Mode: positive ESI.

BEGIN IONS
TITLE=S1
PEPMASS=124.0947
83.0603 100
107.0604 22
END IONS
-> Ion formula probably C7H11N2+. The selected precursor is its M+1 isotope peak. Eluted at 709 s.

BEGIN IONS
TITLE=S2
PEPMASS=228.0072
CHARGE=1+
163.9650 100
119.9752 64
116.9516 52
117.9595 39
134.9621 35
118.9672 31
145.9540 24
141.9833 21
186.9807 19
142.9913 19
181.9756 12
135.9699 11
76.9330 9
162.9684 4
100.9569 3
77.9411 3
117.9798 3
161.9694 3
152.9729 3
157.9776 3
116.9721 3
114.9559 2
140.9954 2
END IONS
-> Likely inorganic or metal-containing ion. Eluted at 718 s.

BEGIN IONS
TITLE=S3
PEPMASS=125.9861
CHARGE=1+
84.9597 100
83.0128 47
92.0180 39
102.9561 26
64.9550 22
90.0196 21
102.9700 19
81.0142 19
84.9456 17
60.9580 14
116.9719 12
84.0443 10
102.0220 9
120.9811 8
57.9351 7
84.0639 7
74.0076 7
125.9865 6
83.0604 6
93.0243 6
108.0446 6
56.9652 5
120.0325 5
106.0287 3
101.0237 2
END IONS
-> Likely inorganic or metal-containing ion. Eluted at 719 s.

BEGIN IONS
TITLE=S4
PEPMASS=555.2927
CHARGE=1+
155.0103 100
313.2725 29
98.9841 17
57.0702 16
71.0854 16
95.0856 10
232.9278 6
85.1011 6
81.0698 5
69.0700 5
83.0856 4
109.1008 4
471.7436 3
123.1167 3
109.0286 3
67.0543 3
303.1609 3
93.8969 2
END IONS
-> Probably LPI 16:0, C25H49O12P, as [M+H-H2O]+. Eluted at 723 s.
Fragment ions: m/z 313.2725 C19H37O3+; m/z 155.0103 C3H8O5P+; m/z 98.9841 H4O4P+; m/z 95.0856 C7H11+; m/z 85.1011 C6H13+; m/z 83.0856 C6H11+; m/z 81.0698 C6H9+; m/z 71.0854 C5H11+; m/z 69.0700 C5H9+; m/z 57.0702 C4H9+

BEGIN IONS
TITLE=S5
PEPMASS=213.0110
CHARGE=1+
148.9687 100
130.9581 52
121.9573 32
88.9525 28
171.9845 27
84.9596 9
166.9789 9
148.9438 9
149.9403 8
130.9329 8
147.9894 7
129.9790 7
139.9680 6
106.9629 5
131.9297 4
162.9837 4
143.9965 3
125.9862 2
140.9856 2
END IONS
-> Likely inorganic or metal-containing ion. Eluted at 728 s.

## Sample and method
Source given for the study: Mammalia
Mass spectrometer: Q Exactive
Extract: 50% methanol
Method: LC-MS/MS, Q Exactive, DDA
Material: in vitro digested food
Title: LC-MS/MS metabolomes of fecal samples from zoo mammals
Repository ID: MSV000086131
